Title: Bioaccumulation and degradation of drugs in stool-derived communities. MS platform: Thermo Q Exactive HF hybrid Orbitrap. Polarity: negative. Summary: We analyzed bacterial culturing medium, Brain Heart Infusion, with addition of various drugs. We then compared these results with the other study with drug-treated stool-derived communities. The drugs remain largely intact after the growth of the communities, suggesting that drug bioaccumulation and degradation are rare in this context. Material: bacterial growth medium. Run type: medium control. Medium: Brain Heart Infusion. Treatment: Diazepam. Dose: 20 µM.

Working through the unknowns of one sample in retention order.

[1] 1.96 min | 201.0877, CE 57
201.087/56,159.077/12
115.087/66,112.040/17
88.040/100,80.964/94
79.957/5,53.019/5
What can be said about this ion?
[M-H]- of C8H14N2O4; probably 2-[[(2S)-2-acetamidopropanoyl]amino]propanoic acid, CC(=O)NC(C)C(=O)NC(C)C(=O)O or a near isomer. Likely class: Carboxylic acids and derivatives.
Possible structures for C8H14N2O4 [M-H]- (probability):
- 2-[[(2S)-2-acetamidopropanoyl]amino]propanoic acid, CC(=O)NC(C)C(=O)NC(C)C(=O)O 77%
- none of these 23%
Fragment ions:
- 88.040: C3H6NO2-
- 112.040: C5H6NO2- (loss of C3H7NO2)
- 115.087: C5H11N2O- (loss of C3H2O3)
- 159.077: C6H11N2O3- (loss of C2H2O)
- 201.087: precursor

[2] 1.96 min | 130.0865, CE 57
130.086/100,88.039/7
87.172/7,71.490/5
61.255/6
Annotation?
The ion is C6H12NO2-. A better scan would help confirm this.

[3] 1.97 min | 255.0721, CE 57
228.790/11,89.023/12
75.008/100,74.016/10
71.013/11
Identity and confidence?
Ion formula probably C8H15O9-.
Possible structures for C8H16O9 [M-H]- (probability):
- 2,3,4,5,6,7,8-heptahydroxyoctanoic acid, O=C(O)C(O)C(O)C(O)C(O)C(O)C(O)CO 26%
- none of these 74%
Fragment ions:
- 71.013: C3H3O2-
- 75.008: C2H3O3-
- 89.023: C3H5O3-

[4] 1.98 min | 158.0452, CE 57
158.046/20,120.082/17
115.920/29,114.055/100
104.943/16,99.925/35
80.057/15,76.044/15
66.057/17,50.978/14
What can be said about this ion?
The ion is C6H8NO4-. A better scan would help confirm this.

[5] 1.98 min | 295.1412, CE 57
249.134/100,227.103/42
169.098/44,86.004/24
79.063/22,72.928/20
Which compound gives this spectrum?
Ion formula probably C13H19N4O4-.
Fragment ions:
- 169.098: C8H13N2O2-
- 227.103: C10H15N2O4- (loss of C3H4N2)
- 249.134: C12H17N4O2- (loss of CH2O2)

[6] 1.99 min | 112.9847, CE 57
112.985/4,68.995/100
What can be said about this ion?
[M-H]- of C2HF3O2, probably Trifluoroacetic acid, O=C(O)C(F)(F)F. Likely class: Carboxylic acids and derivatives. A better scan would help confirm this.
Possible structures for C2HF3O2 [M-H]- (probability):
- Trifluoroacetic acid, O=C(O)C(F)(F)F 77%
- none of these 23%
Fragment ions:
- 68.995: CF3- (loss of CO2)
- 112.985: precursor

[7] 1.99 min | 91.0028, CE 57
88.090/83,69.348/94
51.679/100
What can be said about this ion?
Reads as inorganic or metal-containing ion. A better scan would help confirm this.

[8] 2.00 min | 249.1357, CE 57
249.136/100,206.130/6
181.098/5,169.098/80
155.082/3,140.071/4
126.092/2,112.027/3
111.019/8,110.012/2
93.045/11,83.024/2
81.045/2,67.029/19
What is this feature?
[M-H]- of C12H18N4O2; a weak lead is Cyclo(histidyl-leucyl), CC(C)CC1NC(=O)C(Cc2cnc[nH]2)NC1=O or something close to it. Likely class: Carboxylic acids and derivatives.
Possible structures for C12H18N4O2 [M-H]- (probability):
- Cyclo(histidyl-leucyl), CC(C)CC1NC(=O)C(Cc2cnc[nH]2)NC1=O 66%
- none of these 34%
Fragment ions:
- 67.029: C3H3N2-
- 93.045: C5H5N2-
- 111.019: C4H3N2O2-
- 140.071: C7H10NO2-
- 155.082: C7H11N2O2- (loss of C5H6N2)
- 169.098: C8H13N2O2- (loss of C4H4N2)
- 181.098: C9H13N2O2- (loss of C3H4N2)
- 249.136: precursor

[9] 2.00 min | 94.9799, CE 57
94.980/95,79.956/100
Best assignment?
Likely formula CH4O3S ([M-H]-, ion CH3O3S-). A better scan would help confirm this.
Possible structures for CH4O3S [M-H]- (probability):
- Methanesulfonic acid, CS(=O)(=O)O 19%
- methanesulfinoperoxoic acid, CS(=O)OO 5%
- none of these 76%

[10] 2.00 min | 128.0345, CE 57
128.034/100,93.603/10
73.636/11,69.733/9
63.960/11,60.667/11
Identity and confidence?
Ion formula probably C5H6NO3-. A better scan would help confirm this.

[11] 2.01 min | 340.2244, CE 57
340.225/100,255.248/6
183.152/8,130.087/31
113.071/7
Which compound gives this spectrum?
Ion formula probably C17H30N3O4-.
Possible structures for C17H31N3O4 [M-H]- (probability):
- Pro-Ile-Ile, CCC(C)C(NC(=O)C(NC(=O)C1CCCN1)C(C)CC)C(=O)O 8%
- diprotin A, CCC(C)C(N)C(=O)N1CCCC1C(=O)NC(C(=O)O)C(C)CC 7%
- Pro-Leu-Ile, CCC(C)C(NC(=O)C(CC(C)C)NC(=O)C1CCCN1)C(=O)O 6%
- none of these 79%
Fragment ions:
- 113.071: C5H9N2O-
- 130.087: C6H12NO2-
- 340.225: precursor

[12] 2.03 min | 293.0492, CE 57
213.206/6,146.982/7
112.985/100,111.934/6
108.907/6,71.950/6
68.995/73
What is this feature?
Reads as inorganic or metal-containing ion.

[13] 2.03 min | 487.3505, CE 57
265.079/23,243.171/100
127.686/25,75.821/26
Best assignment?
The ion is C24H47N4O6-. Likely class: Carboxylic acids and derivatives. This ion alone may not settle the call.
Fragment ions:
- 243.171: C12H23N2O3-

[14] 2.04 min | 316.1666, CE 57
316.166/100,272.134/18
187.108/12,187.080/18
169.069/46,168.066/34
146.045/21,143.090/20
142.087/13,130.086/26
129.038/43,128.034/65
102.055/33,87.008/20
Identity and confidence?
Ion formula probably C17H22N3O3-. The spectrum may be mixed.
Possible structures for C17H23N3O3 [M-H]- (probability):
- CC(C)CC(NC(=O)C(N)Cc1c[nH]c2ccccc12)C(=O)O 7%
- tryptophylisoleucine, CCC(C)C(NC(=O)C(N)Cc1c[nH]c2ccccc12)C(=O)O 5%
- none of these 88%
Fragment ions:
- 87.008: C3H3O3-
- 102.055: C4H8NO2-
- 128.034: C5H6NO3-
- 130.086: C6H12NO2-
- 142.087: C7H12NO2-
- 168.066: C8H10NO3-
- 187.108: C8H15N2O3-
- 316.166: precursor

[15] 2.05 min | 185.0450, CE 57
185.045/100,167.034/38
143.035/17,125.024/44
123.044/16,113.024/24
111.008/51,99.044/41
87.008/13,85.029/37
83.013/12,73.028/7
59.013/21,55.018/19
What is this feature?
Ion formula probably C8H9O5-. The call may need more than this one scan.
Fragment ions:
- 55.018: C3H3O-
- 59.013: C2H3O2-
- 73.028: C3H5O2-
- 83.013: C4H3O2-
- 85.029: C4H5O2-
- 87.008: C3H3O3- (loss of C5H6O2)
- 99.044: C5H7O2- (loss of C3H2O3)
- 111.008: C5H3O3- (loss of C3H6O2)
- 113.024: C5H5O3- (loss of C3H4O2)
- 123.044: C7H7O2- (loss of CH2O3)
- 125.024: C6H5O3- (loss of C2H4O2)
- 143.035: C6H7O4- (loss of C2H2O)
- 167.034: C8H7O4- (loss of H2O)
- 185.045: precursor

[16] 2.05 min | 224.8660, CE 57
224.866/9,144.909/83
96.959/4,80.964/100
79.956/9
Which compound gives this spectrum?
Reads as inorganic or metal-containing ion.

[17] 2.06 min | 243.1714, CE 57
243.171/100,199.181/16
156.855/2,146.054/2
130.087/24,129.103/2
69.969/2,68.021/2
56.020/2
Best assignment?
Likely formula C12H24N2O3 ([M-H]-, ion C12H23N2O3-). Likely class: Carboxylic acids and derivatives.
Possible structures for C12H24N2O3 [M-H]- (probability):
- Leucylleucine, CC(C)CC(N)C(=O)NC(CC(C)C)C(=O)O 30%
- H-Leu-Ile-OH, CCC(C)C(NC(=O)C(N)CC(C)C)C(=O)O 13%
- H-Ile-Leu-OH, CCC(C)C(N)C(=O)NC(CC(C)C)C(=O)O 5%
- Isoleucylisoleucine, CCC(C)C(N)C(=O)NC(C(=O)O)C(C)CC 4%
- none of these 48%
Fragment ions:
- 129.103: C6H13N2O-
- 130.087: C6H12NO2-
- 199.181: C11H23N2O- (loss of CO2)
- 243.171: precursor

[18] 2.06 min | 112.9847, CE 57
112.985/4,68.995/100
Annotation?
[M-H]- of C2HF3O2, probably Trifluoroacetic acid, O=C(O)C(F)(F)F. Likely class: Carboxylic acids and derivatives. A better scan would help confirm this.
Possible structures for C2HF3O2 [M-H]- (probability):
- Trifluoroacetic acid, O=C(O)C(F)(F)F 77%
- none of these 23%
Fragment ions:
- 68.995: CF3- (loss of CO2)
- 112.985: precursor

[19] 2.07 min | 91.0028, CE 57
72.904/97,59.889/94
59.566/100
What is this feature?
Reads as inorganic or metal-containing ion. A better scan would help confirm this.

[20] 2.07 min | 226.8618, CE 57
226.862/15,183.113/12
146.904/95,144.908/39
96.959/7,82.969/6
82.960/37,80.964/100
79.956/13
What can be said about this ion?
Reads as inorganic or metal-containing ion. The spectrum may be mixed.

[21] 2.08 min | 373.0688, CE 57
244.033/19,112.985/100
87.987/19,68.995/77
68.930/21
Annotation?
[M+CF3COO]- of C10H16N2O4S; a weak lead is PyroGlu-Met, CSCCC(NC(=O)C1CCC(=O)N1)C(=O)O or something close to it. Likely class: Carboxylic acids and derivatives. This ion alone may not settle the call.
Fragment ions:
- 68.995: CF3-

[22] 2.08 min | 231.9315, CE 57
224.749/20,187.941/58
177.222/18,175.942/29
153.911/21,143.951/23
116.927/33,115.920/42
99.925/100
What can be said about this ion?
Reads as inorganic or metal-containing ion.

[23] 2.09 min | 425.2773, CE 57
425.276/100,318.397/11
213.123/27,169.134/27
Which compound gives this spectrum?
Ion formula probably C21H37N4O5-.
Possible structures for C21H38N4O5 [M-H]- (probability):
- CC(C)CC(NC(=O)C(N)C(C)C)C(=O)N1CCCC1C(=O)NC(C(=O)O)C(C)C 37%
- none of these 63%
Fragment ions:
- 169.134: C9H17N2O-
- 213.123: C10H17N2O3-
- 425.276: precursor

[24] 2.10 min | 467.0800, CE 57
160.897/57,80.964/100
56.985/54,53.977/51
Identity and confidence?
Reads as inorganic or metal-containing ion.

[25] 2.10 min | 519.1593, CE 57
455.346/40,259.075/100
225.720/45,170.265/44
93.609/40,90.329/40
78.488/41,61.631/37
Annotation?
The ion is C20H31N4O8S2-. This ion alone may not settle the call. Some main peaks are unassigned, so the spectrum may be mixed.

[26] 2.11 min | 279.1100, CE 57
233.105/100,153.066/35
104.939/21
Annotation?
Ion formula probably C12H15N4O4-.

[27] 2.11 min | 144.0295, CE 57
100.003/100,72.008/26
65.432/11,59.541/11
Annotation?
Likely formula C5H7NO4 ([M-H]-, ion C5H6NO4-).
Fragment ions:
- 72.008: C2H2NO2- (loss of C3H4O2)
- 100.003: C3H2NO3- (loss of C2H4O)

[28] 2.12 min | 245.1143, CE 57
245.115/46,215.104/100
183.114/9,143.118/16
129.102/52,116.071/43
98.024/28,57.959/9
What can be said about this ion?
Likely formula C10H18N2O5 ([M-H]-, ion C10H17N2O5-). Likely class: Carboxylic acids and derivatives.
Possible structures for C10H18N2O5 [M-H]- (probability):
- CC(=O)NC(CO)C(=O)NC(C(=O)O)C(C)C (in silico) 17%
- none of these 83%
Fragment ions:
- 98.024: C4H4NO2-
- 116.071: C5H10NO2-
- 129.102: C6H13N2O-
- 143.118: C7H15N2O-
- 245.115: precursor

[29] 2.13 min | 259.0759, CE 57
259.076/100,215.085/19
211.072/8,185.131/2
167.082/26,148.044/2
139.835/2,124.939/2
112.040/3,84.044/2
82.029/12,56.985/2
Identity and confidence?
[M-H]- of C10H16N2O4S; probably PyroGlu-Met, CSCCC(NC(=O)C1CCC(=O)N1)C(=O)O or a near isomer. Likely class: Carboxylic acids and derivatives.
Possible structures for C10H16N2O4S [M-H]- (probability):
- PyroGlu-Met, CSCCC(NC(=O)C1CCC(=O)N1)C(=O)O 70%
- none of these 30%
Fragment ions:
- 82.029: C4H4NO-
- 84.044: C4H6NO-
- 112.040: C5H6NO2-
- 167.082: C8H11N2O2- (loss of C2H4O2S)
- 211.072: C9H11N2O4- (loss of CH4S)
- 215.085: C9H15N2O2S- (loss of CO2)
- 259.076: precursor
